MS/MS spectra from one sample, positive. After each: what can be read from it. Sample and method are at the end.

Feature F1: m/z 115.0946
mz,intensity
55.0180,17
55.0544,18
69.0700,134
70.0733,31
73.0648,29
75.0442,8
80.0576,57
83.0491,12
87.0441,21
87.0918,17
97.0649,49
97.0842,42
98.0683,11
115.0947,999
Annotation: Losses from the precursor: H2O to 97.0842, H2O + NH3 to 80.0576. Observed at 13.7 min.

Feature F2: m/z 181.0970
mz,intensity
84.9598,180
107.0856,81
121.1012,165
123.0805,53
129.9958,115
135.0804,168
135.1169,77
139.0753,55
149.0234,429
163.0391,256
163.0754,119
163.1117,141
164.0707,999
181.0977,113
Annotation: The ion is C9H13N2O2+. Observed at 13.2 min.

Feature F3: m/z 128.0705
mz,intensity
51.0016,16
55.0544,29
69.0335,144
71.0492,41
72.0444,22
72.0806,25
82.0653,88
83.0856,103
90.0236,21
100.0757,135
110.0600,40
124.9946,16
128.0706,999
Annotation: Losses from the precursor: H2O to 110.0600, CO to 100.0757, CH2O2 to 82.0653. Small ions: 110.0600 C6H8NO+, 100.0757 C5H10NO+, 82.0653 C5H8N+, 72.0806 C4H10N+, 72.0444 C3H6NO+, 71.0492 C4H7O+, 69.0335 C4H5O+, 55.0544 C4H7+. Observed at 15.5 min.

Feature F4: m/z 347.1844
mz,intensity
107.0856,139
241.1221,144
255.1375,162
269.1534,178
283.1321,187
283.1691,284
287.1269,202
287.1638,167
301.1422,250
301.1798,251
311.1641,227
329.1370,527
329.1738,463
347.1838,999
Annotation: Ion C20H27O5+, likely [M+H]+ of C20H26O5; structure open. Observed at 14.8 min.
Peak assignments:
m/z 107.0856 C8H11+
m/z 241.1221 C16H17O2+
m/z 255.1375 C17H19O2+ loss of C3H8O3
m/z 269.1534 C18H21O2+ loss of C2H6O3
m/z 283.1321 C18H19O3+ loss of C2H8O2
m/z 283.1691 C19H23O2+ loss of CH2O2 + H2O
m/z 287.1269 C17H19O4+ loss of C3H8O
m/z 287.1638 C18H23O3+ loss of C2H4O2
m/z 301.1798 C19H25O3+ loss of CH2O2
m/z 311.1641 C20H23O3+ loss of 2 H2O
m/z 329.1738 C20H25O4+ loss of H2O
m/z 347.1838 C20H27O5+ precursor

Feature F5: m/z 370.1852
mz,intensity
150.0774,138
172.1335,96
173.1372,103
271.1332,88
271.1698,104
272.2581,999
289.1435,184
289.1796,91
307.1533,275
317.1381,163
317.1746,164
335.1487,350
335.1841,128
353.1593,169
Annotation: Losses from the precursor: NH3 to 353.1593, H2O + NH3 to 335.1487. Small ions: 172.1335 C9H18NO2+, 150.0774 C6H8N5+. Observed at 14.9 min.

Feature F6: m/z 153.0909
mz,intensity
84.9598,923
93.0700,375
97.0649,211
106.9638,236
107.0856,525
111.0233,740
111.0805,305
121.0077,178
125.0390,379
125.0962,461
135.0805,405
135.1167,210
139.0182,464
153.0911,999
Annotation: The ion is C9H13O2+. Observed at 4.8 min.
Peak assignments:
m/z 93.0700 C7H9+ loss of C2H4O2
m/z 97.0649 C6H9O+ loss of C3H4O
m/z 107.0856 C8H11+ loss of CH2O2
m/z 111.0805 C7H11O+ loss of C2H2O
m/z 125.0962 C8H13O+ loss of CO
m/z 135.0805 C9H11O+ loss of H2O
m/z 153.0911 C9H13O2+ precursor

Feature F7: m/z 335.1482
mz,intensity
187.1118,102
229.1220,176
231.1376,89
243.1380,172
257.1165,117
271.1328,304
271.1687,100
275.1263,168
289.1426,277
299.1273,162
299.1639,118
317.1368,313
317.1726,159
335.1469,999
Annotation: Losses from the precursor: H2O to 317.1368, CH2O2 to 289.1426, C2H4O2 to 275.1263, CH2O2 + H2O to 271.1328. Observed at 14.0 min.

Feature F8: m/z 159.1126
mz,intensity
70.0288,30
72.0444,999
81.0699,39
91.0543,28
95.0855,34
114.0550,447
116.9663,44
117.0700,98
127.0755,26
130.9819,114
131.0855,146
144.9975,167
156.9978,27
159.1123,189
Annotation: Tentatively N,N-dimethylmorpholine-4-carboxamide, CN(C)C(=O)N1CCOCC1 (C7H14N2O2, [M+H]+). Observed at 10.5 min.
Candidates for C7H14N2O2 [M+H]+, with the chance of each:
N,N-dimethylmorpholine-4-carboxamide, CN(C)C(=O)N1CCOCC1 (66%)
other (34%)
Peak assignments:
m/z 72.0444 C3H6NO+ loss of C4H9NO
m/z 114.0550 C5H8NO2+ loss of C2H7N
m/z 159.1123 C7H15N2O2+ precursor

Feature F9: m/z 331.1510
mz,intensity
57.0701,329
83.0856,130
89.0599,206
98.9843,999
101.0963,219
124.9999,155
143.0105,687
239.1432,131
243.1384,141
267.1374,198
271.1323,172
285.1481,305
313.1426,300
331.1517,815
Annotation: Formula candidates: C17H24NaO5+ (69% of fragment height). Small ions: 101.0963 C6H13O+, 89.0599 C4H9O2+, 83.0856 C6H11+, 57.0701 C4H9+. Observed at 13.8 min.

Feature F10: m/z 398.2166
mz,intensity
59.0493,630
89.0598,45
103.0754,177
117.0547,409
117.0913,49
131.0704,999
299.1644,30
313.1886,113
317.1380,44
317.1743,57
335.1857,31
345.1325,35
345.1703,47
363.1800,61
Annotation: Formula candidates: C20H32NO7+ (92% of fragment height). The first would be C20H28O7 as [M+NH4]+. Under C20H32NO7+: assigned ions: 363.1800 C20H27O6+, 345.1703 C20H25O5+, 317.1743 C19H25O4+, 317.1380 C18H21O5+, 131.0704 C6H11O3+, 117.0913 C6H13O2+, 117.0547 C5H9O3+, 103.0754 C5H11O2+, 89.0598 C4H9O2+, 59.0493 C3H7O+. Observed at 15.4 min.

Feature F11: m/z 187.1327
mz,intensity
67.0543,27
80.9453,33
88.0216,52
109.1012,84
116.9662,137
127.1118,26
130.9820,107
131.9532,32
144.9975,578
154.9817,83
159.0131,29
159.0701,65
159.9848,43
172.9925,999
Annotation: Ion formula probably C10H19O3+. This ion alone may not settle the call. Some main peaks are unassigned, so the spectrum may be mixed. Observed at 7.9 min.

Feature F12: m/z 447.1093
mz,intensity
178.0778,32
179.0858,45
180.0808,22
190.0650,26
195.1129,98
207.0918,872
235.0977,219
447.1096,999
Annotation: Formula candidates: C26H15N4O4+ (91% of fragment height). Observed at 14.2 min.

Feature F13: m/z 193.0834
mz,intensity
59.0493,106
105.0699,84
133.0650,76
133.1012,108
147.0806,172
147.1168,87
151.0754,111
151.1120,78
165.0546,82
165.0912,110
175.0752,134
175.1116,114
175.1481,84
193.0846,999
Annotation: The ion is C9H14NaO3+. This ion alone may not settle the call. Observed at 11.5 min.

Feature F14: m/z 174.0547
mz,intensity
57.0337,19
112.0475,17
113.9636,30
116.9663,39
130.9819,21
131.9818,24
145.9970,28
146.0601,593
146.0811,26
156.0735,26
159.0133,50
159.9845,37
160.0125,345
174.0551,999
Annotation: Ion C10H8NO2+, likely [M+H]+ of C10H7NO2; structure open. Observed at 10.7 min.
Candidates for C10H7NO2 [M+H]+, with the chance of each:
N-Phenylmaleimide, O=C1C=CC(=O)N1c1ccccc1 (7%)
2-quinolinecarboxylic acid, O=C(O)c1ccc2ccccc2n1 (4%)
other (89%)
Peak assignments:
m/z 146.0601 C9H8NO+ loss of CO
m/z 174.0551 C10H8NO2+ precursor

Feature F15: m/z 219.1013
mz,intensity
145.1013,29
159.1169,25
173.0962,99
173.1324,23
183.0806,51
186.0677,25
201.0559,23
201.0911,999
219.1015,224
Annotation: The ion is C13H15O3+. A better scan would help confirm this. Observed at 14.1 min.
Peak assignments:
m/z 173.0962 C12H13O+ loss of CH2O2
m/z 183.0806 C13H11O+ loss of 2 H2O
m/z 201.0911 C13H13O2+ loss of H2O
m/z 219.1015 C13H15O3+ precursor

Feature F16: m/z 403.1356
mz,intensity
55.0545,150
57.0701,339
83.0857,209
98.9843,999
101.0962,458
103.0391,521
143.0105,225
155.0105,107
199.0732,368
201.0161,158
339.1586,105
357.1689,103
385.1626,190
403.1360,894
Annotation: Formula candidates: C14H28O11P+ (79% of fragment height); C19H24NaO8+ (79% of fragment height). The first would be C14H27O11P as [M+H]+. Under C14H28O11P+: peaks explained: 201.0161 C4H10O7P+, 199.0732 C6H16O5P+, 155.0105 C3H8O5P+, 143.0105 C2H8O5P+, 103.0391 C4H7O3+, 101.0962 C6H13O+, 98.9843 H4O4P+, 83.0857 C6H11+, 57.0701 C4H9+, 55.0545 C4H7+. Observed at 14.1 min.

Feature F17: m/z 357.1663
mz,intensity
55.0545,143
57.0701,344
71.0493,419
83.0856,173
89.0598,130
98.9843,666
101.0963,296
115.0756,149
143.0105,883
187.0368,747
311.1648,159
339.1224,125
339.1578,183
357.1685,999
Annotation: Ion formula probably C19H26NaO5+. This ion alone may not settle the call. Observed at 14.5 min.
Peak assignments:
m/z 55.0545 C4H7+
m/z 57.0701 C4H9+
m/z 71.0493 C4H7O+
m/z 83.0856 C6H11+
m/z 101.0963 C6H13O+
m/z 115.0756 C6H11O2+
m/z 143.0105 C7H4NaO2+
m/z 187.0368 C9H8NaO3+
m/z 339.1578 C19H24NaO4+ loss of H2O
m/z 357.1685 C19H26NaO5+ precursor

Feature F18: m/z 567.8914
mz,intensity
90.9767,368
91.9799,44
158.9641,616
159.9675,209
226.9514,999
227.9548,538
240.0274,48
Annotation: Likely inorganic or metal-containing ion. Observed at 1.8 min.

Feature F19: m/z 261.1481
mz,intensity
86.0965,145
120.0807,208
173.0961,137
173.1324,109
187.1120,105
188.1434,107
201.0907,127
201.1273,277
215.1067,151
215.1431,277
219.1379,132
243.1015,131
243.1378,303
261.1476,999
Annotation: Losses from the precursor: H2O to 243.1378, CH2O2 to 215.1431, C2H6O to 215.1067, C2H4O2 to 201.1273. Small ions: 173.1324 C13H17+, 86.0965 C5H12N+. Observed at 15.7 min.

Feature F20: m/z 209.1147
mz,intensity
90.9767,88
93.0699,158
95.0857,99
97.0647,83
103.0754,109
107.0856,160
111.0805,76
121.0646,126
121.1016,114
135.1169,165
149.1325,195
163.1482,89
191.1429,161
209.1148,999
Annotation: Ion formula probably C10H18NaO3+. The call may need more than this one scan. Observed at 1.9 min.
Peak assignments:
m/z 93.0699 C7H9+
m/z 95.0857 C7H11+
m/z 97.0647 C6H9O+
m/z 103.0754 C5H11O2+
m/z 107.0856 C8H11+
m/z 111.0805 C7H11O+ loss of C3H7NaO2
m/z 121.0646 C8H9O+ loss of C2H9NaO2
m/z 121.1016 C9H13+ loss of CH5NaO3
m/z 135.1169 C10H15+ loss of H3NaO3
m/z 209.1148 C10H18NaO3+ precursor

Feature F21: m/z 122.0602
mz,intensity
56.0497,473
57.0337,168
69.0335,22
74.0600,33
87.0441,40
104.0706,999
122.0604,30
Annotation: Ion C7H8NO+, likely [M+H]+ of C7H7NO; structure open. Observed at 5.3 min.

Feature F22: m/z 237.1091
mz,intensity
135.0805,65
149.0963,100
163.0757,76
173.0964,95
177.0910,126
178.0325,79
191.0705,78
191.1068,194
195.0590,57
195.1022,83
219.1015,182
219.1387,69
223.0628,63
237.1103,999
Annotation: Ion formula probably C11H18NaO4+. The call may need more than this one scan. Observed at 12.5 min.

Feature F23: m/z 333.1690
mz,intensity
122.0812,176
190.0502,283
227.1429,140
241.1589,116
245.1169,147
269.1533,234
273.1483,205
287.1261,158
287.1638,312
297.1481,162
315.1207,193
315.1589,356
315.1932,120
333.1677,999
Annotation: Losses from the precursor: H2O to 315.1589, CH2O2 to 287.1638, C2H4O2 to 273.1483, CH2O2 + H2O to 269.1533. Small ions: 122.0812 C4H12NO3+. Observed at 14.7 min.

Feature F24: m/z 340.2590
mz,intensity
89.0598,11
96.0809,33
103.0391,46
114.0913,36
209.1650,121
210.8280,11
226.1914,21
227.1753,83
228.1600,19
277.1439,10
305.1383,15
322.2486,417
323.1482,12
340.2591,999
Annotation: Likely O=C1CCCCCNC(=O)CCCCCNC(=O)CCCCCN1 (C18H33N3O3, [M+H]+). Observed at 12.0 min.
Candidates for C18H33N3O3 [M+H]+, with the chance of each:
O=C1CCCCCNC(=O)CCCCCNC(=O)CCCCCN1 (73%)
other (27%)
Peak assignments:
m/z 96.0809 C6H10N+
m/z 103.0391 C4H7O3+
m/z 114.0913 C6H12NO+
m/z 209.1650 C12H21N2O+
m/z 226.1914 C12H24N3O+
m/z 227.1753 C12H23N2O2+
m/z 228.1600 C12H22NO3+
m/z 322.2486 C18H32N3O2+ loss of H2O
m/z 340.2591 C18H34N3O3+ precursor

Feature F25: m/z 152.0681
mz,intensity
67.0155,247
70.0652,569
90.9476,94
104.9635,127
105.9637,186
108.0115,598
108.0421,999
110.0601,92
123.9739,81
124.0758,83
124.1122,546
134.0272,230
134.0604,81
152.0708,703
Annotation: Ion formula probably C6H11NNaO2+. Observed at 5.9 min.
Peak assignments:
m/z 67.0155 C2H4NaO+ loss of C4H7NO
m/z 70.0652 C4H8N+ loss of C2H3NaO2
m/z 108.0421 C4H7NNaO+ loss of C2H4O
m/z 110.0601 C6H8NO+ loss of H3NaO

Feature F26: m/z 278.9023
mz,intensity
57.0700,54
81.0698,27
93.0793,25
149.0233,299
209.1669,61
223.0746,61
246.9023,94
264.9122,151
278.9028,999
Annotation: Small ions: 57.0700 C4H9+. Observed at 1.9 min.

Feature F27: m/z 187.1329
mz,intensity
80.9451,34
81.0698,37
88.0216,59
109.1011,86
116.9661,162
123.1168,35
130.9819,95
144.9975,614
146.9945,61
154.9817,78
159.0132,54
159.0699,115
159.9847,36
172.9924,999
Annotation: The ion is C10H19O3+. This ion alone may not settle the call. Some main peaks are unassigned, so the spectrum may be mixed. Observed at 8.4 min.

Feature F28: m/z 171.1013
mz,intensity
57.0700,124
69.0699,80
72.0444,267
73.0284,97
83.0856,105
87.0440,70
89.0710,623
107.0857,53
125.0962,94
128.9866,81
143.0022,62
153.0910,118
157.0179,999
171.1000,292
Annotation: Ion formula probably C9H15O3+. This ion alone may not settle the call. Observed at 2.1 min.

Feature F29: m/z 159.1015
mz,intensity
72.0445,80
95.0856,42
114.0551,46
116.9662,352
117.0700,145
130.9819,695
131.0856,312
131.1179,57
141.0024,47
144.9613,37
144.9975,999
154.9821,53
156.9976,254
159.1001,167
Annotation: Ion formula probably C8H15O3+. This ion alone may not settle the call. Observed at 0.5 min.

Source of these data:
Acquired on: Q Exactive HF
Setting: river, Luxembourg monitoring
Method: LC-HRMS Q Exactive HF, positive mode
Extract: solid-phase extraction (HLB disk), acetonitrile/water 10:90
Material: river surface water
Data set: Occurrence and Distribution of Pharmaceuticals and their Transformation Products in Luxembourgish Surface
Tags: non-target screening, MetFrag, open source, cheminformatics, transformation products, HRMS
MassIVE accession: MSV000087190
